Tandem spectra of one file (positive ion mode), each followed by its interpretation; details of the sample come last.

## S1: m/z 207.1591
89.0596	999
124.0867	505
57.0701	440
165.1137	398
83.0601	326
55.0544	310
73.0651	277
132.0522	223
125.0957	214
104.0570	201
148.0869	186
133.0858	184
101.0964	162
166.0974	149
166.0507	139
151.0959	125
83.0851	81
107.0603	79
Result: Fragments with one fitting formula: 165.1137 C8H13N4+, 148.0869 C8H10N3+, 133.0858 C6H13O3+, 124.0867 C6H10N3+, 107.0603 C6H7N2+, 101.0964 C6H13O+, 89.0596 C4H9O2+, 83.0601 C4H7N2+, 73.0651 C4H9O+, 57.0701 C4H9+. Formula: undetermined. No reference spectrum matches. Eluted at 269 s.

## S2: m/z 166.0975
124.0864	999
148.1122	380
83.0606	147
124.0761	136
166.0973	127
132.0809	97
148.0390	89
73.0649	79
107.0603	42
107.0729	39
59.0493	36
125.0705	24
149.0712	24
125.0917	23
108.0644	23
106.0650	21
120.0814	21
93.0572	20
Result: Fragments with one fitting formula: 124.0864 C6H10N3+, 124.0761 C7H10NO+, 83.0606 C4H7N2+, 73.0649 C4H9O+. Formula: undetermined. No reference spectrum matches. Eluted at 268 s.

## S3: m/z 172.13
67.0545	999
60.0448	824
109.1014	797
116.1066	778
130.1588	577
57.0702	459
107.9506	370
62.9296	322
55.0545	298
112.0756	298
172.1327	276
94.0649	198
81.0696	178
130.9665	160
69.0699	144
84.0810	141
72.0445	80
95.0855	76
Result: Fragments with one fitting formula: 112.0756 C6H10NO+. Formula: undetermined. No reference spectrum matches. Eluted at 264 s.

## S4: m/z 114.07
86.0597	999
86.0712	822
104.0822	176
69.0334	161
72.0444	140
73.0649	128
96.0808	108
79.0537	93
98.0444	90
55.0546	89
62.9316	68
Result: Formula: undetermined. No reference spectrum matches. Eluted at 265 s.

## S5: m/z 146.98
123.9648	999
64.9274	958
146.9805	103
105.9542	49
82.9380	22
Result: Likely inorganic or metal-containing ion. Eluted at 264 s.

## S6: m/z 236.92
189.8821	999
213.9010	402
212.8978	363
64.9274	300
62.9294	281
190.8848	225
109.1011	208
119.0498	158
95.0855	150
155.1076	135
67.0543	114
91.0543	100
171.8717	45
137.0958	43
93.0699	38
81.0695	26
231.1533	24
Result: Likely inorganic or metal-containing ion. Eluted at 266 s.

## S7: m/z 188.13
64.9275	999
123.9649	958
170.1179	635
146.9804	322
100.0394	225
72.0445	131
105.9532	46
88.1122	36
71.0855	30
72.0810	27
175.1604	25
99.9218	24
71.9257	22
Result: Fragments with one fitting formula: 170.1179 C9H16NO2+, 100.0394 C4H6NO2+, 72.0445 C3H6NO+. Formula: undetermined. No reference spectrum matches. Eluted at 264 s.

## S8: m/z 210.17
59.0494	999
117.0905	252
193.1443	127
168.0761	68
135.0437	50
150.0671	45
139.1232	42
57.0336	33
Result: Formula: undetermined. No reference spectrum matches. Eluted at 268 s.

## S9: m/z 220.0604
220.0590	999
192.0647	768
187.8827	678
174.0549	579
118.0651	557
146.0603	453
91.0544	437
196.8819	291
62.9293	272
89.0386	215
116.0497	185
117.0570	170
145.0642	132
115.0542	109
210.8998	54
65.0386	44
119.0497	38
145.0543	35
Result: Fragments with one fitting formula: 118.0651 C8H8N+, 116.0497 C8H6N+, 115.0542 C9H7+, 91.0544 C7H7+, 89.0386 C7H5+, 65.0386 C5H5+. Formula: undetermined. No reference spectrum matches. Eluted at 269 s.

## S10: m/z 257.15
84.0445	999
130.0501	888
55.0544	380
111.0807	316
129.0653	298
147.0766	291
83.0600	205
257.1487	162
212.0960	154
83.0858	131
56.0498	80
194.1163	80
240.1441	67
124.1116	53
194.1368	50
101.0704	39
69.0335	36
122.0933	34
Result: Fragments with one fitting formula: 147.0766 C5H11N2O3+, 130.0501 C5H8NO3+, 129.0653 C5H9N2O2+, 124.1116 C8H14N+, 111.0807 C7H11O+, 84.0445 C4H6NO+, 83.0858 C6H11+, 83.0600 C4H7N2+, 56.0498 C3H6N+, 55.0544 C4H7+. Formula: undetermined. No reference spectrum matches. Eluted at 265 s.

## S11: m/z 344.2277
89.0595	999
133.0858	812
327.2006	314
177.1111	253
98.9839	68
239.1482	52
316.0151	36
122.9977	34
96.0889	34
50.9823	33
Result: Fragments with one fitting formula: 133.0858 C6H13O3+, 89.0595 C4H9O2+. Formula: undetermined. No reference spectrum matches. Eluted at 265 s.

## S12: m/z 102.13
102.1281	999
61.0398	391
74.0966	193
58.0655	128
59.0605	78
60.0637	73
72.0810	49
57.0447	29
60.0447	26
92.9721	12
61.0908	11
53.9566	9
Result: Fragments with one fitting formula: 58.0655 C3H8N+. Formula: undetermined. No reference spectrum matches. Eluted at 270 s.

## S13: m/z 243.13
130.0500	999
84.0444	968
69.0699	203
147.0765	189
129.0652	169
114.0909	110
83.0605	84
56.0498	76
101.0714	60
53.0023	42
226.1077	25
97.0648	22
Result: Fragments with one fitting formula: 147.0765 C5H11N2O3+, 101.0714 C4H9N2O+, 69.0699 C5H9+, 56.0498 C3H6N+. Formula: undetermined. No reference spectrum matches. Eluted at 272 s.

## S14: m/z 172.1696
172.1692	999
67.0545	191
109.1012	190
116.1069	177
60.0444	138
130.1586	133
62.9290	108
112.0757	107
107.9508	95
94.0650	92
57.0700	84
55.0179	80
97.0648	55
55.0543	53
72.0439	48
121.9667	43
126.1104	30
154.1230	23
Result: Fragments with one fitting formula: 130.1586 C8H20N+, 116.1069 C6H14NO+, 72.0439 C3H6NO+, 60.0444 C2H6NO+, 57.0700 C4H9+, 55.0543 C4H7+. Formula: undetermined. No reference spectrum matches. Eluted at 269 s.

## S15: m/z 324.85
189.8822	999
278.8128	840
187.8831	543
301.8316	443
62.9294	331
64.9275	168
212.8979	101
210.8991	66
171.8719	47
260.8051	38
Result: Likely inorganic or metal-containing ion. Eluted at 270 s.

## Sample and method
Source: Homo sapiens
Instrument: Q Exactive
Clinical group: resistant hypertension patients
Smoking: NonSmoker
Method: pHILIC, Q Exactive, positive mode MS/MS
Extract: chloroform/methanol/water (1:3:1)
Material: urine
Data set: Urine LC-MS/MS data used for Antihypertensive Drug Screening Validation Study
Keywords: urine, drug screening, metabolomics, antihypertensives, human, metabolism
